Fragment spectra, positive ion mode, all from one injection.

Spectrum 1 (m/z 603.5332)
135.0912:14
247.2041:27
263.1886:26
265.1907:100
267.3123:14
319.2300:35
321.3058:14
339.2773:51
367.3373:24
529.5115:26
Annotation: Best ion formula, uncertain: C39H71O4+. A better scan would help confirm this. Some main peaks are unassigned, so the spectrum may be mixed. RT 1268 s.

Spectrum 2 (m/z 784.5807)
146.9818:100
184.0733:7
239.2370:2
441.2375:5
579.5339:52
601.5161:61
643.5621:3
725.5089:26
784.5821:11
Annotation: Best ion formula, uncertain: C42H84NNaO8P+. Class: Glycerophospholipids. RT 1308 s.
Peak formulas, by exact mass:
  146.9818 C2H5NaO4P+
  441.2375 C21H39NaO6P+
  725.5089 C39H75NaO8P+ loss of C3H9N
  784.5821 C42H84NNaO8P+ (precursor)

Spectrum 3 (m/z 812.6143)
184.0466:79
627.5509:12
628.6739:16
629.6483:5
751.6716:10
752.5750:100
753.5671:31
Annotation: The ion is C46H87NO8P+. A better scan would help confirm this. RT 1311 s.

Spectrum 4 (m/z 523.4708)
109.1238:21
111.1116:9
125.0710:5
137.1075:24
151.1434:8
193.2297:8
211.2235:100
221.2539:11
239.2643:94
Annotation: The ion is C33H63O4+. A better scan would help confirm this. RT 1311 s.

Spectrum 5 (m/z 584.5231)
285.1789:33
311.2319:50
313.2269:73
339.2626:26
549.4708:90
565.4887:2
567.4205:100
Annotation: Best ion formula, uncertain: C35H70NO5+. Some main peaks are unassigned, so the spectrum may be mixed. RT 1318 s.

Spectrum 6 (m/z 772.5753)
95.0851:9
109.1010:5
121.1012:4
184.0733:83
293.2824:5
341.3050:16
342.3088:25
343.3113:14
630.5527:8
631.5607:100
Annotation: Best ion formula, uncertain: C43H81NO8P+. What was isolated is the M+2 isotope of that ion. RT 1328 s.

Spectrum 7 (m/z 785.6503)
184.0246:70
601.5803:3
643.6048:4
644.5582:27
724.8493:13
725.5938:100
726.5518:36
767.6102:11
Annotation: Best ion formula, uncertain: C45H90N2O6P+. RT 1348 s.

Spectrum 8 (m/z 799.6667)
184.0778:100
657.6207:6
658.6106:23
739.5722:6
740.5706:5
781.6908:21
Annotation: The ion is C46H92N2O6P+. RT 1350 s.

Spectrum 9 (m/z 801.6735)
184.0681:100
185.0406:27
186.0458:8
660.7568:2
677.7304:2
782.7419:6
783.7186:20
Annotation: Best ion formula, uncertain: C46H92N2O6P+. What was isolated is the M+2 isotope of that ion. RT 1352 s.

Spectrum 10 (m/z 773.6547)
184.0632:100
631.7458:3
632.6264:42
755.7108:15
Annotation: Best ion formula, uncertain: C44H90N2O6P+. A better scan would help confirm this. RT 1366 s.

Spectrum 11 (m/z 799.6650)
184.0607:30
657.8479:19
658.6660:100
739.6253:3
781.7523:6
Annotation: Best ion formula, uncertain: C46H92N2O6P+. A better scan would help confirm this. RT 1372 s.

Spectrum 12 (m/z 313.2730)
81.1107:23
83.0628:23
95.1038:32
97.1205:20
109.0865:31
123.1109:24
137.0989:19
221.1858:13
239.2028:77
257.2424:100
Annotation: Best ion formula, uncertain: C19H37O3+. A better scan would help confirm this. Some main peaks are unassigned, so the spectrum may be mixed. RT 1392 s.

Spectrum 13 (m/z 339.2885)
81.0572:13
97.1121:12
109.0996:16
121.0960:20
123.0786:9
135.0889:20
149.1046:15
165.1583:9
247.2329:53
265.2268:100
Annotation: The ion is C21H39O3+. A better scan would help confirm this. Some main peaks are unassigned, so the spectrum may be mixed. RT 1396 s.

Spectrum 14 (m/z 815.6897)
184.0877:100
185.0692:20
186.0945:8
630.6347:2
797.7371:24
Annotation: Tentatively the lipid SM 42:2;O2 (C47H93N2O6P, [M+H]+). What was isolated is the M+2 isotope of that ion. RT 1402 s.

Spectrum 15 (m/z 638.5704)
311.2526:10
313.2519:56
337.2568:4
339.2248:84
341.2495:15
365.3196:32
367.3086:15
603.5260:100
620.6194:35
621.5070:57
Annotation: Best ion formula, uncertain: C39H76NO5+. RT 1405 s.

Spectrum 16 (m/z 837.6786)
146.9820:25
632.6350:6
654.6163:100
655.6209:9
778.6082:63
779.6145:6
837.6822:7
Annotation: Likely the lipid SM 42:1;O2 (C47H95N2O6P, [M+Na]+). RT 1407 s.
Peak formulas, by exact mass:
  146.9820 C2H5NaO4P+
  632.6350 C42H82NO2+
  778.6082 C44H86NNaO6P+ loss of C3H9N
  837.6822 C47H95N2NaO6P+ (precursor)

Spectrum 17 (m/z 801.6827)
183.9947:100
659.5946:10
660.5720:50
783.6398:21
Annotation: Best ion formula, uncertain: C46H94N2O6P+. RT 1408 s.

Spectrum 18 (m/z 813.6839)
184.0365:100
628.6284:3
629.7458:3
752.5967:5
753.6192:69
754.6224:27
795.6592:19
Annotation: Best ion formula, uncertain: C47H94N2O6P+. A better scan would help confirm this. RT 1409 s.
Peak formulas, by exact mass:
  184.0365 C4H11NO5P+

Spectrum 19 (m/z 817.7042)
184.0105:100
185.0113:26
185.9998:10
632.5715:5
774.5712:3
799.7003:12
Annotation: Best ion formula, uncertain: C47H96N2O6P+. What was isolated is the M+2 isotope of that ion. RT 1418 s.

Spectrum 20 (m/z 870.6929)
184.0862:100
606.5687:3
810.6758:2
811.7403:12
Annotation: Best ion formula, uncertain: C50H97NO8P+. Class: Glycerophospholipids. A better scan would help confirm this. RT 1441 s.

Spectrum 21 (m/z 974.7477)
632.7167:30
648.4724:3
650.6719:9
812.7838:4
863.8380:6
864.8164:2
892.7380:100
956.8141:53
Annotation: Best ion formula, uncertain: C54H104NO13+. A better scan would help confirm this. RT 1443 s.

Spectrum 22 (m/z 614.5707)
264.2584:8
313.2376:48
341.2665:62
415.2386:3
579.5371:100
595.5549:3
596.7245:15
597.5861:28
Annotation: Best ion formula, uncertain: C37H76NO5+. RT 1445 s.

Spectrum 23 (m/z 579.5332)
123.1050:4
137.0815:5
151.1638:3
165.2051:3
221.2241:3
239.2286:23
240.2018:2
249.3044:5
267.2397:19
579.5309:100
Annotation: The ion is C37H71O4+. A better scan would help confirm this. RT 1452 s.

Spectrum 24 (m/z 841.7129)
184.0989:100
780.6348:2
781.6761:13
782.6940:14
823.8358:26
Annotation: Likely the lipid SM 44:2;O2 (C49H97N2O6P, [M+H]+). A better scan would help confirm this. RT 1452 s.
Peak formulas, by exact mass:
  184.0989 C12H12N2+•

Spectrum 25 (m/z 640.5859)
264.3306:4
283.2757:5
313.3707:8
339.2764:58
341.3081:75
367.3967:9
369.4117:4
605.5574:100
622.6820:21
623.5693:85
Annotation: The ion is C39H78NO5+. RT 1453 s.

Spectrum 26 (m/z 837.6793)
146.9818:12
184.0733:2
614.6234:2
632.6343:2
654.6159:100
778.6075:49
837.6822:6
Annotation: Likely the lipid SM 42:1;O2 (C47H95N2O6P, [M+Na]+). RT 1457 s.
Peak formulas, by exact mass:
  146.9818 C2H5NaO4P+
  778.6075 C44H86NNaO6P+ loss of C3H9N
  837.6822 C47H95N2NaO6P+ (precursor)

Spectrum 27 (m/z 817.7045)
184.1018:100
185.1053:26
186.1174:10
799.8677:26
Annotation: Likely the lipid SM 42:1;O2 (C47H95N2O6P, [M+H]+). What was isolated is the M+2 isotope of that ion. RT 1458 s.

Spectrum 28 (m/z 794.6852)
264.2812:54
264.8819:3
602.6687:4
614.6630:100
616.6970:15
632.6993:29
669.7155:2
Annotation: The ion is C48H92NO7+. A better scan would help confirm this. RT 1461 s.

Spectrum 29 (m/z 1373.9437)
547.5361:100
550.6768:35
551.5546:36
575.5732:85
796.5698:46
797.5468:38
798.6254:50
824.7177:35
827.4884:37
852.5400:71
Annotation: Best ion formula, uncertain: C75H139O17P2+. Another ion of the same compound would help confirm this. Some main peaks are unassigned, so the spectrum may be mixed. RT 1463 s.

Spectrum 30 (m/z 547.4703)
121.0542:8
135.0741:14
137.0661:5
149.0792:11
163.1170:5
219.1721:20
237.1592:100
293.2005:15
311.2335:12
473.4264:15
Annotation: The ion is C35H63O4+. A better scan would help confirm this. Some main peaks are unassigned, so the spectrum may be mixed. RT 1466 s.

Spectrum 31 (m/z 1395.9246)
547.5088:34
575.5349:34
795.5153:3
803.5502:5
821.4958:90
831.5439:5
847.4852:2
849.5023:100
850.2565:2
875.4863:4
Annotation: Best ion formula, uncertain: C75H138NaO17P2+. A better scan would help confirm this. Some main peaks are unassigned, so the spectrum may be mixed. RT 1466 s.

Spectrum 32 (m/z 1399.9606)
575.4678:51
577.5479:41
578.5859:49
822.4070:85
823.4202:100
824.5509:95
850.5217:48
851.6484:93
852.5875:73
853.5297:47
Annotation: Best ion formula, uncertain: C77H141O17P2+. Another ion of the same compound would help confirm this. Some main peaks are unassigned, so the spectrum may be mixed. RT 1468 s.

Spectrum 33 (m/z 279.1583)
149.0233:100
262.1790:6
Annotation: C16H23O4+; most likely C16H22O4 as [M+H]+. No structure assigned. Class: Benzene and substituted derivatives. RT 1477 s.
Peak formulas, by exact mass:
  149.0233 C8H5O3+ loss of C8H18O
Ranked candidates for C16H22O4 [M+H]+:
  Dibutyl phthalate, CCCCOC(=O)c1ccccc1C(=O)OCCCC: 30%
  Diisobutyl phthalate, CC(C)COC(=O)c1ccccc1C(=O)OCC(C)C: 7%
  MEHP, CCCCC(CC)COC(=O)c1ccccc1C(=O)O: 5%
  not listed: 58%

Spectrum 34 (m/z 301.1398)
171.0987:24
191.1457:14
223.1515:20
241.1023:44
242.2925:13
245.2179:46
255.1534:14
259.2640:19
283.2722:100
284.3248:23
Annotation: The ion is C16H22NaO4+. Another ion of the same compound would help confirm this. RT 1482 s.

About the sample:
Sample origin: Homo sapiens
MS platform: LTQ Orbitrap Velos
This injection: material: cultured cells (lipid extract); time: 48 h post infection; treatment: mock infection; method: positive ion mode lipidomics, LC-MS/MS; strain: Huh7 cell line
Title: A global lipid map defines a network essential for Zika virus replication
